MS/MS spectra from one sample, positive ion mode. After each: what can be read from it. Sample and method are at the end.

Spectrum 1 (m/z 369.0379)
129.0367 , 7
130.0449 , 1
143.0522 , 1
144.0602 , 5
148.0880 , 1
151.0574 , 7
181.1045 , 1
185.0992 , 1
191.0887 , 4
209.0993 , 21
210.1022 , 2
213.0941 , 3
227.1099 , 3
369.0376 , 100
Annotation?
Ranked ion formulas (unconfirmed): C16H18O4PS2+, score 0.41; C17H18ClO3S2+, score 0.09. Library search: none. Eluted at 3.8 min.

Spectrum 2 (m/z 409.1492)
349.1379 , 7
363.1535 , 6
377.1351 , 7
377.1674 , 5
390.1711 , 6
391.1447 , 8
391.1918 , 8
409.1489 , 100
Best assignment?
Composition C20H25O9+; not identified further. This scan alone may not settle the call. Eluted at 3.9 min.

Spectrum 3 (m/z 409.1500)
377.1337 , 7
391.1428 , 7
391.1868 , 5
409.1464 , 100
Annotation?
Ion formula probably C20H25O9+. This scan alone may not settle the call. Eluted at 3.9 min.

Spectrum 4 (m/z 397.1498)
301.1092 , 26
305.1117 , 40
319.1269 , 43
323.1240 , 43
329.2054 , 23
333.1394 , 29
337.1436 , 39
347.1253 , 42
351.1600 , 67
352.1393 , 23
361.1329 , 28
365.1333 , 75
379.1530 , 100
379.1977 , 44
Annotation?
Formula: undetermined. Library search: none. Eluted at 3.9 min.

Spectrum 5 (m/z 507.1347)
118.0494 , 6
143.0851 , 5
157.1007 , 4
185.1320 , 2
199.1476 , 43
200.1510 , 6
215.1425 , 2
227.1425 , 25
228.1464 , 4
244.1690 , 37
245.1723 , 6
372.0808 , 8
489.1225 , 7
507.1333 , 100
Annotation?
Precursor loses H2O to 489.1225. Small ions: 157.1007 C12H13+, 143.0851 C11H11+, 118.0494 C4H8NO3+. Formula: undetermined. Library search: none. Eluted at 4.0 min.

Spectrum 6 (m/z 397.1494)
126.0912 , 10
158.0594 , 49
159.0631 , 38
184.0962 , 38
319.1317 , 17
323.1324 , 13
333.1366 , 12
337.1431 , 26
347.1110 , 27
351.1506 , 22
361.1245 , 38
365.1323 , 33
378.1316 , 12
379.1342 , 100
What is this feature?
Small ions: 126.0912 C7H12NO+. Formula: undetermined. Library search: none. Eluted at 4.1 min.

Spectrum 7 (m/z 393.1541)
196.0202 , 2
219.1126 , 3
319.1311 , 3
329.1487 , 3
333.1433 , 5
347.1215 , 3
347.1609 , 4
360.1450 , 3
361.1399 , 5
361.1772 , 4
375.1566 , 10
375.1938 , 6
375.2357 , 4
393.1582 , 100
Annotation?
Composition C20H25O8+; not identified further. This scan alone may not settle the call. Eluted at 4.1 min.

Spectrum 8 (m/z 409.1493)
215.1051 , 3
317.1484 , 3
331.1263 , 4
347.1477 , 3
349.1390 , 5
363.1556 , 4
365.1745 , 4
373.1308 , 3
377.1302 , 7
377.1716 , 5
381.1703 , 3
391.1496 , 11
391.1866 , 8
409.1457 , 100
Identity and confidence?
Composition C20H25O9+; not identified further. This scan alone may not settle the call. Eluted at 4.1 min.

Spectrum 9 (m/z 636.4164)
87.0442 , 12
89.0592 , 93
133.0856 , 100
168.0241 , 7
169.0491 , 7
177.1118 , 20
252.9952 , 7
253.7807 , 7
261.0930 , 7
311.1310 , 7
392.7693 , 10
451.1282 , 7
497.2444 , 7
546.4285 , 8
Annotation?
Ion formula probably C28H62NO14+. The call may need more than this one scan. Estimated probability 0.68. Eluted at 4.2 min.
Possible structures for C28H58O14 [M+NH4]+ (probability): COCCOCCOCCOCCOCCOCCOCCOCCOCCOCCOCCOCCOCCOC: 0.30; something else: 0.70
Peaks: 177.1118 C8H17O4+; 169.0491 C8H9O4+; 133.0856 C6H13O3+; 89.0592 C4H9O2+; 87.0442 C4H7O2+

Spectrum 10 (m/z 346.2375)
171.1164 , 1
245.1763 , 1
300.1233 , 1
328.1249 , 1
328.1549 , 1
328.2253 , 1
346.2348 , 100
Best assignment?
Composition C21H32NO3+; not identified further. Estimated probability 0.98. Eluted at 4.2 min.
Possible structures for C21H31NO3 [M+H]+ (probability): C=C1C2CCC3(C1O)C1CC4C5(C)CCC(O)C4(C1N(C)C5)C3C2O: 0.21; CC12CCC3C(CCC4CCN5CCC43C5O)C1CC1OC(=O)CC12: 0.03; CCN1CC2(C)CCC(O)C34C5CC6C=CC(O)(C(CC23)C14)C5C6O (in silico): 0.03; something else: 0.73
Peaks: 346.2348 C21H32NO3+ (precursor); 328.2253 C21H30NO2+; 245.1763 C16H23NO+•; 171.1164 C13H15+

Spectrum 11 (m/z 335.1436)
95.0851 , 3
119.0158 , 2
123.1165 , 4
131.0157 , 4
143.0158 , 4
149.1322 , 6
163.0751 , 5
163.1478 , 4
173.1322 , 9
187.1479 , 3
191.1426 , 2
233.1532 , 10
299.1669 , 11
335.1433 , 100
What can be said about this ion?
Precursor loses HCl to 299.1669. Small ions: 173.1322 C13H17+, 163.1478 C12H19+, 149.1322 C11H17+, 123.1165 C9H15+, 95.0851 C7H11+. Formula: undetermined. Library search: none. Eluted at 4.3 min.

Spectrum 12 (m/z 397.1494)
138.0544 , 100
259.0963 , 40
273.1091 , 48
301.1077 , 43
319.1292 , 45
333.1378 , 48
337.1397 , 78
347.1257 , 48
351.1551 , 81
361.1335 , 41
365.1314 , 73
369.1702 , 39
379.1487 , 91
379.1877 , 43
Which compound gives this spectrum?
Ion formula probably C19H25O9+. This scan alone may not settle the call. Eluted at 4.4 min.

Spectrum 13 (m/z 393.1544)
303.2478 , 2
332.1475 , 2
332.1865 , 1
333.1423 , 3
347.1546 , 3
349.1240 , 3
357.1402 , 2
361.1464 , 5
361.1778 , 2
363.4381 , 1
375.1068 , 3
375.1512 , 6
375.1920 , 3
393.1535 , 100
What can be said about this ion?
Composition C20H25O8+; not identified further. This scan alone may not settle the call. Eluted at 4.5 min.

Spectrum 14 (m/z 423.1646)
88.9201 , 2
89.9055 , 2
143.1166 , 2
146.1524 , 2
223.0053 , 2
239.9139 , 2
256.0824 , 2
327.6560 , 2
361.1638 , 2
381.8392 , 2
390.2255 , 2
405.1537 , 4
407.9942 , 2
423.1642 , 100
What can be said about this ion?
Ion formula probably C21H27O9+. This scan alone may not settle the call. Eluted at 4.5 min.

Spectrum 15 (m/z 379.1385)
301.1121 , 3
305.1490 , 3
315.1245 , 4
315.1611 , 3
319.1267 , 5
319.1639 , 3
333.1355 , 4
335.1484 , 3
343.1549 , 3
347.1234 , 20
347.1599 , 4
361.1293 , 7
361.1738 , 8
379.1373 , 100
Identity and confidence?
Ion formula probably C19H23O8+. Eluted at 4.6 min.

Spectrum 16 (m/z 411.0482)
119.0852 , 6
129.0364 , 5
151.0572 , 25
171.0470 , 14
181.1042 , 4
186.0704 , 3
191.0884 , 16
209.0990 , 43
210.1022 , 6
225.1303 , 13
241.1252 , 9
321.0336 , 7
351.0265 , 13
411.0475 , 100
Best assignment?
Precursor loses C2H4O2 to 351.0265. Ranked ion formulas (unconfirmed): C16H20BrN4O2S+, score 0.52. Top candidate: [M+H]+ of C16H19BrN4O2S. Under C16H20BrN4O2S+: main product ions: 351.0265 C14H16BrN4S+, 321.0336 C13H14BrN4O+, 209.0990 C12H17OS+, 191.0884 C12H15S+, 181.1042 C11H17S+, 171.0470 C8H11O2S+, 151.0572 C9H11S+, 129.0364 C6H9OS+, 119.0852 C9H11+. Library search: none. Eluted at 4.7 min.

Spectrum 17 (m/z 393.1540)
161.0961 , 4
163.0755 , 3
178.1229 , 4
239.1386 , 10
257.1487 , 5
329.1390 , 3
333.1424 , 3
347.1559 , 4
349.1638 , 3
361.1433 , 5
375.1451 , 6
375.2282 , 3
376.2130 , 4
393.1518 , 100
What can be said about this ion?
Composition C20H25O8+; not identified further. This scan alone may not settle the call. Eluted at 4.7 min.

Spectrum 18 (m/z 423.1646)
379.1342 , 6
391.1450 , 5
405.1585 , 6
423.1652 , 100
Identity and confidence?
Composition C21H27O9+; not identified further. This scan alone may not settle the call. Eluted at 4.7 min.

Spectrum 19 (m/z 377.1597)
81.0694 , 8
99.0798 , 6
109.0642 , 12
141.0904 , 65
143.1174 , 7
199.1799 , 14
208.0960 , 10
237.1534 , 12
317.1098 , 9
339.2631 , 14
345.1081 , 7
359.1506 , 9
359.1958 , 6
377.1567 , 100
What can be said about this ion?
Ion C20H25O7+, likely [M+H]+ of C20H24O7; structure open. Estimated probability 0.76. Eluted at 4.8 min.
Peaks: 377.1567 C20H25O7+ (precursor); 141.0904 C8H13O2+; 109.0642 C7H9O+; 99.0798 C6H11O+; 81.0694 C6H9+

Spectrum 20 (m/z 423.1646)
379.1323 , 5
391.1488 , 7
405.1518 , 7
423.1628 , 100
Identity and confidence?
Composition C21H27O9+; not identified further. This scan alone may not settle the call. Eluted at 4.8 min.

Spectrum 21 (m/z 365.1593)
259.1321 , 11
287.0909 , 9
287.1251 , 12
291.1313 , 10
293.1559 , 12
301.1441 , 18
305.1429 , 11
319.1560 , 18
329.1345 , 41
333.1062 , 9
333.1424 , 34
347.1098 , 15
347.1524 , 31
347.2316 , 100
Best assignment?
Composition C19H25O7+; not identified further. This scan alone may not settle the call. Eluted at 4.8 min.

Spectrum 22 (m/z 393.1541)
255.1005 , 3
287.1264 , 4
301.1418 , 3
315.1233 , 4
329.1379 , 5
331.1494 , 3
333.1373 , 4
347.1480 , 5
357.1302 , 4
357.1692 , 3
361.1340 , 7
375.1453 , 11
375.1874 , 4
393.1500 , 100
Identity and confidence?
Precursor loses CH2O2 to 347.1480, CH2O2 + H2O to 329.1379. Formula: undetermined. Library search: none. Eluted at 4.9 min.

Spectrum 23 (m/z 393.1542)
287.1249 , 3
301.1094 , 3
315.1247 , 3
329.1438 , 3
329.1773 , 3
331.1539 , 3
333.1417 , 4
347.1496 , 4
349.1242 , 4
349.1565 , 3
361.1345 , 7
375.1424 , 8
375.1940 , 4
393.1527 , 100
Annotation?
Composition C20H25O8+; not identified further. Eluted at 5.0 min.

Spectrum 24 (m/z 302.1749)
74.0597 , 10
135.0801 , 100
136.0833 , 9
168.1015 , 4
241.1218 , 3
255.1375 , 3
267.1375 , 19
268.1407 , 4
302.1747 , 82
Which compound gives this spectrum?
[M+H]+ of C18H23NO3; best candidate, uncertain: 4-[2-[4-(3-amino-2-hydroxypropoxy)phenyl]propan-2-yl]phenol, CC(C)(c1ccc(O)cc1)c1ccc(OCC(O)CN)cc1. Estimated probability 0.60. Eluted at 5.0 min.
Possible structures (probability): 4-[2-[4-(3-amino-2-hydroxypropoxy)phenyl]propan-2-yl]phenol, CC(C)(c1ccc(O)cc1)c1ccc(OCC(O)CN)cc1 as [M+H]+: 0.60; 4-[2-[4-(oxiran-2-ylmethoxy)phenyl]propan-2-yl]phenol, CC(C)(c1ccc(O)cc1)c1ccc(OCC2CO2)cc1 as [M+NH4]+: 0.03; something else: 0.37
Peaks: 302.1747 C18H24NO3+ (precursor); 267.1375 C18H19O2+; 135.0801 C9H11O+; 74.0597 C3H8NO+

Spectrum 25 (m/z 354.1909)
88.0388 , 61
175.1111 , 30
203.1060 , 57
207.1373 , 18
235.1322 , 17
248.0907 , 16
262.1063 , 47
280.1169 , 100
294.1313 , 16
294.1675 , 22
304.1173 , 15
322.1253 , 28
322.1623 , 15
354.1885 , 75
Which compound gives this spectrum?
Ion C18H28NO6+, likely [M+H]+ of C18H27NO6; structure open. Estimated probability 0.87. Eluted at 5.0 min.
Peaks: 354.1885 C18H28NO6+ (precursor); 280.1169 C14H18NO5+; 235.1322 C14H19O3+; 207.1373 C13H19O2+; 203.1060 C13H15O2+; 175.1111 C12H15O+; 88.0388 C3H6NO2+

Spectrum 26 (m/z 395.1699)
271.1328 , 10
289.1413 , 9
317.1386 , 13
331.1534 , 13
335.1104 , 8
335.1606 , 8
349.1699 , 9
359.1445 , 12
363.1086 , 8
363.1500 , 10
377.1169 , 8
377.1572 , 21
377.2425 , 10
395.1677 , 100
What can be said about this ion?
Ion C20H27O8+, likely [M+H]+ of C20H26O8; structure open. Estimated probability 0.89. Eluted at 5.0 min.
Peaks: 395.1677 C20H27O8+ (precursor); 377.1572 C20H25O7+; 335.1104 C17H19O7+; 331.1534 C19H23O5+; 271.1328 C17H19O3+

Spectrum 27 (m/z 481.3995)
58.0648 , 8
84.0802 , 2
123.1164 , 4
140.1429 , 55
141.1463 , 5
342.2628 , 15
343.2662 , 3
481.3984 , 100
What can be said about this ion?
Ion C28H53N2O4+, likely [M+H]+ of C28H52N2O4; structure open. Estimated probability 0.99. Eluted at 5.1 min.
Possible structures for C28H52N2O4 [M+H]+ (probability): Bis(2,2,6,6-tetramethyl-4-piperidyl)sebacate, CC1(C)CC(OC(=O)CCCCCCCCC(=O)OC2CC(C)(C)NC(C)(C)C2)CC(C)(C)N1: 0.30; CCCCCCCC(C(=O)OC1CC(C)(C)NC(C)(C)C1)C(=O)OC1CC(C)(C)NC(C)(C)C1: 0.04; something else: 0.66
Peaks: 481.3984 C28H53N2O4+ (precursor); 342.2628 C19H36NO4+; 140.1429 C9H18N+; 123.1164 C9H15+; 58.0648 C3H8N+

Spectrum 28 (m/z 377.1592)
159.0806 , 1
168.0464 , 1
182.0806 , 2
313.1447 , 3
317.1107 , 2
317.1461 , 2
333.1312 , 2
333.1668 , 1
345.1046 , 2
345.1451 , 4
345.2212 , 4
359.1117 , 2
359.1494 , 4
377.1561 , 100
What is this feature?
Ion C20H25O7+, likely [M+H]+ of C20H24O7; structure open. Eluted at 5.1 min.

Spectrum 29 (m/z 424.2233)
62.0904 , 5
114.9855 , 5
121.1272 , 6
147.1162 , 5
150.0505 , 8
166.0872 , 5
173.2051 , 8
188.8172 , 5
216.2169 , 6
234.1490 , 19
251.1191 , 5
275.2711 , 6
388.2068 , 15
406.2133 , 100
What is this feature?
Ion C23H35ClNO4+, likely [M+H]+ of C23H34ClNO4; structure open. This scan alone may not settle the call. Estimated probability 0.72. Eluted at 5.2 min.
Peaks: 406.2133 C23H33ClNO3+; 251.1191 C15H20ClO+; 234.1490 C14H20NO2+; 147.1162 C11H15+

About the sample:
Source given for the study: environmental samples
MS platform: LTQ Orbitrap Elite
Study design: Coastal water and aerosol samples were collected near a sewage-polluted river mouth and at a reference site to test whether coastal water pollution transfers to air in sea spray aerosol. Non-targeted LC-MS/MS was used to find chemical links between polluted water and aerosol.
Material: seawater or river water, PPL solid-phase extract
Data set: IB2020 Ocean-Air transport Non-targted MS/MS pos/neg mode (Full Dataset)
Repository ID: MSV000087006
